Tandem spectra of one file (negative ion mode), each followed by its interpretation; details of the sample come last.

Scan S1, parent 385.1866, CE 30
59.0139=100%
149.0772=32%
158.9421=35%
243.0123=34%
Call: Composition C19H29O8-; not identified further. This scan alone may not settle the call. The spectrum may be mixed. RT 13.5 min.

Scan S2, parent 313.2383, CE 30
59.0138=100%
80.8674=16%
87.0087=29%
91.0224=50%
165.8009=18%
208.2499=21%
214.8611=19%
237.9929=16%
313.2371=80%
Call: Ion formula probably C18H33O4-. This scan alone may not settle the call. The spectrum may be mixed. RT 13.5 min.

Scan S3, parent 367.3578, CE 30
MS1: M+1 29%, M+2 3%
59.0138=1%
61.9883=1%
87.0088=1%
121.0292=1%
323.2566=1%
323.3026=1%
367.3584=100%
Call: Ion formula probably C24H47O2-. RT 13.5 min.

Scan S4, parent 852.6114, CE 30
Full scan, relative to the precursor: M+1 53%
168.0436=11% C4H11NO4P-
227.1674=2%
257.2280=21% C19H29-
281.2495=5% C18H33O2-
301.2173=100% C20H29O2-
302.2213=8%
407.0137=3%
476.3542=8%
494.3600=25% C29H50O6-•
595.4336=3%
778.5826=43%
779.5895=5%
Call: Composition C48H87NO9P-; not identified further. Likely class: Glycerophospholipids. (p = 0.97). RT 13.5 min.

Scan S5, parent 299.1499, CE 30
57.0347=43% C3H5O-
59.0137=96% C2H3O2-
87.0087=78% C3H3O3-
111.0619=40%
217.0041=97%
299.1496=100% C15H23O6- (precursor)
Call: Ion formula probably C15H23O6-. This scan alone may not settle the call. (p = 0.71) The spectrum may be mixed. RT 13.5 min.

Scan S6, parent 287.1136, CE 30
59.0138=100% C2H3O2-
87.0090=7% C3H3O3-
110.9381=4%
112.0513=5%
113.0614=5% C6H9O2-
203.9716=10%
227.9738=14%
287.1145=12% C13H19O7- (precursor)
Call: Ion formula probably C13H19O7-. (p = 0.56) The spectrum may be mixed. RT 13.5 min.

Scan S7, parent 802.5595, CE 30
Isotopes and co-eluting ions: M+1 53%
198.0190=2%
269.2488=19% C17H33O2-
281.2090=4%
281.2485=100% C18H33O2-
282.2535=8%
283.2644=37% C18H35O2-
295.2647=29% C19H35O2-
538.3123=3%
770.5321=5% C42H77NO9P- (CH4O lost)
802.5581=26% C43H81NO10P- (precursor)
Call: Ion formula probably C43H81NO10P-. Likely class: Glycerophospholipids. (p = 0.67). RT 13.5 min.
Structure candidates for C43H82NO10P [M-H]-, most likely first: CCCCCCCCC=CCCCCCCCC(=O)OC(COC(=O)CCCCCCCCCCCCCCCCC)COP(=O)(O)OCCNCC(=O)O: 0.07 | CCCCCCCCC=CCCCCCCCC(=O)OCC(COP(=O)(O)OCC(N)(CO)CO)OC(=O)CCCCCCCC=CCCCCCCCC: 0.05 | not listed: 0.88

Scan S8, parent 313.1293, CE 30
59.0137=100% C2H3O2-
64.0167=15%
91.0222=22%
126.0022=14%
127.0758=15% C7H11O2-
Call: Ion formula probably C15H21O7-. This scan alone may not settle the call. (p = 0.83) The spectrum may be mixed. RT 13.5 min.

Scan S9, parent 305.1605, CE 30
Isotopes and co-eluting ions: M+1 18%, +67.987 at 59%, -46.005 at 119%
57.0348=28% C3H5O-
59.0138=100% C2H3O2-
113.0607=40% C6H9O2-
141.0169=40%
Call: Composition C14H25O7-; not identified further. This scan alone may not settle the call. (p = 0.95). RT 13.5 min.

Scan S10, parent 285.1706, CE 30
59.0139=100% C2H3O2-
87.0087=47% C3H3O3-
271.0354=23%
285.1713=43% C15H25O5- (precursor)
Call: Ion formula probably C15H25O5-. (p = 0.85) The spectrum may be mixed. RT 13.5 min.

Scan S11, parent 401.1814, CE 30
59.0137=100% C2H3O2-
104.9642=15%
123.1571=17%
272.0193=17%
298.2120=17%
Call: Composition C19H29O9-; not identified further. This scan alone may not settle the call. (p = 0.90) The spectrum may be mixed. RT 13.5 min.

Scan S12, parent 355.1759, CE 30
59.0138=100% C2H3O2-
87.0090=63% C3H3O3-
297.2417=61%
Call: Ion formula probably C18H27O7-. (p = 0.86) The spectrum may be mixed. RT 13.5 min.

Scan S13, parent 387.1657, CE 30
57.0345=29% C3H5O-
59.0138=100% C2H3O2-
87.0090=30% C3H3O3-
Call: Ion formula probably C18H27O9-. (p = 0.64) The spectrum may be mixed. RT 13.5 min.

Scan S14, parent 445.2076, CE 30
59.0139=100% C2H3O2-
85.8990=22%
87.0086=30% C3H3O3-
143.0707=24% C7H11O3-
147.8766=22%
Call: Ion formula probably C21H33O10-. (p = 0.54) The spectrum may be mixed. RT 13.5 min.

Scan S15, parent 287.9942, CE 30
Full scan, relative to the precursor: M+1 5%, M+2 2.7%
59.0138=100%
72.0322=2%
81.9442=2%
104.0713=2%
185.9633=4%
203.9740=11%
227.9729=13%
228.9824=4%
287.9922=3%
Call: Losses from the precursor: C2H4O2 to 227.9729. Tentative formulas, best first: C8H8N3O5P2- (score 0.48, explains 71%). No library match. RT 13.6 min.

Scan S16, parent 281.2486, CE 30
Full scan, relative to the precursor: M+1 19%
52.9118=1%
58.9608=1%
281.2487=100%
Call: Ion formula probably C18H33O2-. This scan alone may not settle the call. RT 13.6 min.

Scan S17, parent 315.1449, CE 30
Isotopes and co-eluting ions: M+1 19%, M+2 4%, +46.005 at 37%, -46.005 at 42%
59.0138=100% C2H3O2-
87.0089=27% C3H3O3-
168.8866=10%
315.1440=27% C15H23O7- (precursor)
Call: Composition C15H23O7-; not identified further. This scan alone may not settle the call. (p = 0.91). RT 13.6 min.

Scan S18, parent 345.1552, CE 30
57.0345=20% C3H5O-
59.0138=100% C2H3O2-
59.0527=16%
71.0968=20%
87.0088=30% C3H3O3-
97.0658=24% C6H9O-
99.0457=18% C5H7O2-
161.9597=14%
345.1571=44% C16H25O8- (precursor)
Call: Ion formula probably C16H25O8-. (p = 0.81) The spectrum may be mixed. RT 13.6 min.

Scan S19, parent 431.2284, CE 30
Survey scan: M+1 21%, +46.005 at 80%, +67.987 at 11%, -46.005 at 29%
59.0138=100% C2H3O2-
82.9903=24%
85.9019=21%
87.0087=42% C3H3O3-
143.0717=25% C7H11O3-
Call: Composition C21H35O9-; not identified further. This scan alone may not settle the call. (p = 0.92). RT 13.6 min.

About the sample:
Mass spectrometer: Thermo Orbitrap ID-X Tribrid
Method: negative mode lipidomics, C18
Run type: pooled QC
Sample metadata: chromatography: Reversed phase; Thermo Accucore Vanquish C18+ UHPLC (100 x 2.1mm, 1.5um); material: Worms
Study: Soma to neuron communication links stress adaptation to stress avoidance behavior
